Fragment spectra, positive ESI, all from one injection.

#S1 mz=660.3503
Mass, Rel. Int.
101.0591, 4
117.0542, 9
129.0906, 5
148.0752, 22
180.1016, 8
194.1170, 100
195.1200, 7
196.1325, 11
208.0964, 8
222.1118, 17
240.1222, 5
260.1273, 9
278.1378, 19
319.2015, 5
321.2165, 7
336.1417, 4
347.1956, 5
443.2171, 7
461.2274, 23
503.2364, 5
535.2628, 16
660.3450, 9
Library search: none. Ranked ion formulas (unconfirmed): C34H50N3O10+, score 0.18. Fragments with one fitting formula: 117.0542 C5H9O3+. Eluted at 471 s.

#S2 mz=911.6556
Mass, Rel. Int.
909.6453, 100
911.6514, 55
Best ion formula, uncertain: C50H96KO11+. Another ion of the same compound would help confirm this. Eluted at 659 s.

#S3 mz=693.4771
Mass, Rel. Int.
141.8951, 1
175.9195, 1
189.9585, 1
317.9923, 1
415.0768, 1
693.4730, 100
Ion formula C34H70NaO12+; adduct and structure open. Another ion of the same compound would help confirm this. Eluted at 637 s.

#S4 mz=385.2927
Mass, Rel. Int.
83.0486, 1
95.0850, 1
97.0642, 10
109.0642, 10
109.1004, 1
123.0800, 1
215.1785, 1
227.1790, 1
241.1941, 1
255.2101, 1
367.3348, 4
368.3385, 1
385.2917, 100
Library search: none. No confident formula. Fragments with one fitting formula: 123.0800 C8H11O+, 109.1004 C8H13+, 109.0642 C7H9O+, 97.0642 C6H9O+, 95.0850 C7H11+, 83.0486 C5H7O+. Eluted at 781 s.

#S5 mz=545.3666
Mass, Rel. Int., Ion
503.3190, 1, C24H48NaO9+ (C3H6 lost)
504.3211, 1, 
545.3643, 100, C27H54NaO9+ (precursor)
Likely formula C27H54O9 ([M+Na]+, ion C27H54NaO9+). Likely class: Organooxygen compounds. Another ion of the same compound would help confirm this. Eluted at 548 s.

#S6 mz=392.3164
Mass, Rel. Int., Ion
147.1166, 5, C11H15+
149.1317, 7, C11H17+
161.1327, 6, C12H17+
163.1476, 7, C12H19+
175.1483, 4, 
193.1224, 5, C12H17O2+
195.1385, 6, 
207.1377, 4, 
215.1787, 8, C16H23+
221.1542, 5, 
243.2108, 4, C18H27+
247.1675, 7, C16H23O2+
261.1859, 6, 
263.2008, 4, 
275.2016, 8, 
311.2726, 5, C23H35+ (CH7NO3 lost)
321.2588, 6, 
339.2663, 9, C24H35O+ (2 H2O + NH3 lost)
357.2776, 100, C24H37O2+ (H2O + NH3 lost)
360.2188, 5, 
374.3042, 76, C24H40NO2+ (H2O lost)
384.0003, 7, 
Likely formula C24H41NO3 ([M+H]+, ion C24H42NO3+). Likely class: Steroids and steroid derivatives. Eluted at 454 s.
Structure candidates for C24H41NO3 [M+H]+, most likely first: CC(CCC(=O)O)C1CCC2C3CCC4CC(N)CCC4(C)C3CC(O)C12C, p=0.18; CC(CCC(=O)O)C1CCC2C3C(O)CC4CC(N)CCC4(C)C3CCC12C, p=0.11; CC(CCC(=O)O)C1C(N)CC2C3CCC4CCCCC4(C)C3CC(O)C21C, p=0.04; CC(CCC(=O)O)C1CCC2C3CCC4CC(O)CCC4(C)C3CC(N)C12C, p=0.03; none of these, p=0.64

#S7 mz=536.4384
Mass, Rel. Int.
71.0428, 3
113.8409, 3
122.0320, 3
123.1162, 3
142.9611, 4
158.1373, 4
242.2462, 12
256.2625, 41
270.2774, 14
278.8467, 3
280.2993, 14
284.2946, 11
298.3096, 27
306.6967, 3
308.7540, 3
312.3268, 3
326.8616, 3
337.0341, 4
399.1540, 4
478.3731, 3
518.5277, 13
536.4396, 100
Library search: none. No confident formula. Fragments with one fitting formula: 123.1162 C9H15+. Eluted at 736 s.

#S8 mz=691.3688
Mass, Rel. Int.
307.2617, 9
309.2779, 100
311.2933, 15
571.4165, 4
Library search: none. Ranked ion formulas (unconfirmed): C32H60NaO12S+, score 0.09. Eluted at 738 s.

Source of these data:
Source given for the study: environmental samples
Acquired on: LTQ Orbitrap Elite
Study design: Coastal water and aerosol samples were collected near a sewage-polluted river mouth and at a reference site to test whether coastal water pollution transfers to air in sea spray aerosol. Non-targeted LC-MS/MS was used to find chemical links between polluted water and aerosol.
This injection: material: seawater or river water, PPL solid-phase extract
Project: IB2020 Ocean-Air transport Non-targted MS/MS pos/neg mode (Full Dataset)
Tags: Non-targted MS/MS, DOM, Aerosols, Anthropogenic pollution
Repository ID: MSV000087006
